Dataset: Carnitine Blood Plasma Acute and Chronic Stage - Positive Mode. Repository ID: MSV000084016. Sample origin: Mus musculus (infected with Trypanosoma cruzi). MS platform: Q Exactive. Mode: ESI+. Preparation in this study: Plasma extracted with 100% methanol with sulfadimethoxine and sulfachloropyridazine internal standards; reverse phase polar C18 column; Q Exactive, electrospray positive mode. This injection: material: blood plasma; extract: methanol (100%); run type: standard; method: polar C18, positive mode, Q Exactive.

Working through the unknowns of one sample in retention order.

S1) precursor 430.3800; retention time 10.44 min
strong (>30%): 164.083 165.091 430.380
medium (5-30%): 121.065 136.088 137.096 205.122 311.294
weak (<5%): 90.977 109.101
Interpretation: Small ions: 121.065 C8H9O+. No confident formula. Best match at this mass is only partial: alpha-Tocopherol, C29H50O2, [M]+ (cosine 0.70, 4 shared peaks).

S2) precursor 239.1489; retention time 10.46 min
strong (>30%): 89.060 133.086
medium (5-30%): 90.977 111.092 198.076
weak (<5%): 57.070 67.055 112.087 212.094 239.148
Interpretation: Assigned ions: 133.086 C6H13O3+, 89.060 C4H9O2+. [M+H]+ of C10H22O6, probably pentaethylene glycol, OCCOCCOCCOCCOCCO. Likely class: Organooxygen compounds. Confidence 0.88.
Possible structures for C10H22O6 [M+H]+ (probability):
pentaethylene glycol, OCCOCCOCCOCCOCCO 88%
other 12%

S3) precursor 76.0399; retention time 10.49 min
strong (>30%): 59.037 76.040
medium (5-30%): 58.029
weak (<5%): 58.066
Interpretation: Mass differences fit H2O to 58.029. Tentative composition C2H6NO2+. Confidence 0.67.
Possible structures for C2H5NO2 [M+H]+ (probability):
N,N-dihydroxyethenamine, C=CN(O)O 11%
Glycine, NCC(=O)O 8%
Nitroethane, CC[N+](=O)[O-] 6%
2-hydroxyacetamide, NC(=O)CO 5%
Acetohydroxamic acid, CC(=O)NO 4%
other 66%

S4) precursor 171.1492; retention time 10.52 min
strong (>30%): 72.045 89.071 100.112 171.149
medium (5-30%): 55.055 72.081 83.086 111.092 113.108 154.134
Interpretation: Fragment formulas: 113.108 C6H13N2+, 100.112 C6H14N+, 89.071 C3H9N2O+, 83.086 C6H11+, 72.045 C3H6NO+, 55.055 C4H7+. Ion C9H19N2O+, likely [M+H]+ of C9H18N2O; structure open. Confidence 0.75.

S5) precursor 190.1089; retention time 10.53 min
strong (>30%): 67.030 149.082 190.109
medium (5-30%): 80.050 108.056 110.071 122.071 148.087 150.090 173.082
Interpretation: Mass differences fit NH3 to 173.082. The ion is C9H12N5+. A better scan would help confirm this. Confidence 0.97.

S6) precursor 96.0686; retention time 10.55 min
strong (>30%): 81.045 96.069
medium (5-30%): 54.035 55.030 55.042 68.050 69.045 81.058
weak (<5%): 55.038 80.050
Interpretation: Small ions: 81.045 C4H5N2+, 55.030 C2H3N2+, 54.035 C3H4N+. No confident formula. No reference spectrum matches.

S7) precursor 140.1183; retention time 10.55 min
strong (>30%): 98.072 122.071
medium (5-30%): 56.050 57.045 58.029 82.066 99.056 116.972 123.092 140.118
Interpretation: Mass differences fit C3H6 to 98.072. Peaks explained: 123.092 C7H11N2+, 98.072 C4H8N3+, 57.045 C2H5N2+, 56.050 C3H6N+. The ion is C7H14N3+.

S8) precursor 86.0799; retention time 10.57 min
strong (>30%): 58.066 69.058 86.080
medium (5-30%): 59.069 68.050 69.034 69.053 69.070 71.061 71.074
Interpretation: Mass differences fit NH3 to 69.053. No confident formula. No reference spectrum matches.

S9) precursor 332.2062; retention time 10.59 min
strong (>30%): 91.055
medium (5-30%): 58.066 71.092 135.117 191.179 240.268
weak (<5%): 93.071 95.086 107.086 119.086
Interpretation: Ranked ion formulas (unconfirmed): C16H30NO6+, score 0.70. Under C16H30NO6+: fragment formulas: 191.179 C14H23+, 135.117 C10H15+, 91.055 C7H7+, 58.066 C3H8N+. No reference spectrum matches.

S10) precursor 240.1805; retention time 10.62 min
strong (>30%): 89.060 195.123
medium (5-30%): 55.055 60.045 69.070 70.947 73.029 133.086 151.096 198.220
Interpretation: Mass differences fit C2H7N to 195.123. Tentative composition C10H26NO5+. This spectrum alone may not be enough to confirm it. Confidence 0.77.
Possible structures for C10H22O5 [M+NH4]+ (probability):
3,6,9,12-Tetraoxatetradecan-1-ol, CCOCCOCCOCCOCCO 36%
other 64%

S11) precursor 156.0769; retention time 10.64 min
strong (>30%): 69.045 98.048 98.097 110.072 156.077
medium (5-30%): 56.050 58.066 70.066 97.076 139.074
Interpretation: Mass differences fit CH2O2 to 110.072. Fragment formulas: 110.072 C5H8N3+, 97.076 C5H9N2+, 69.045 C3H5N2+. Ion C6H10N3O2+, likely [M+H]+ of C6H9N3O2; structure open. Confidence 0.82.
Possible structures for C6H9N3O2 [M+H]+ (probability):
histidine, NC(Cc1c[nH]cn1)C(=O)O 43%
other 57%

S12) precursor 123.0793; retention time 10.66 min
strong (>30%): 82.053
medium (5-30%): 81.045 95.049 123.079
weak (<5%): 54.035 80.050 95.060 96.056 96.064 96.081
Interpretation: Small ions: 95.049 C6H7O+, 81.045 C4H5N2+. No confident formula. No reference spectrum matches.

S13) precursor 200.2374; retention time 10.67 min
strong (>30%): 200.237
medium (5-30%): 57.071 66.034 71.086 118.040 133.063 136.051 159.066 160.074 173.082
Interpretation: The ion is C13H30N+.

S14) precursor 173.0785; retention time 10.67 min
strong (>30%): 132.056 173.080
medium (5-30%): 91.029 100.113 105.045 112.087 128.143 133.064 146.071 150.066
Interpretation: Small ions: 112.087 C5H10N3+, 105.045 C6H5N2+, 91.029 C5H3N2+. No confident formula. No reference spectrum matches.

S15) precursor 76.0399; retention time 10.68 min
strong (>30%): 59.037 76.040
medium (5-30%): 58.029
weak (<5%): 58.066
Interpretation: Mass differences fit H2O to 58.029. Tentative composition C2H6NO2+. Confidence 0.67.
Possible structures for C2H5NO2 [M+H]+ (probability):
N,N-dihydroxyethenamine, C=CN(O)O 11%
Glycine, NCC(=O)O 8%
Nitroethane, CC[N+](=O)[O-] 6%
2-hydroxyacetamide, NC(=O)CO 5%
Acetohydroxamic acid, CC(=O)NO 4%
other 66%
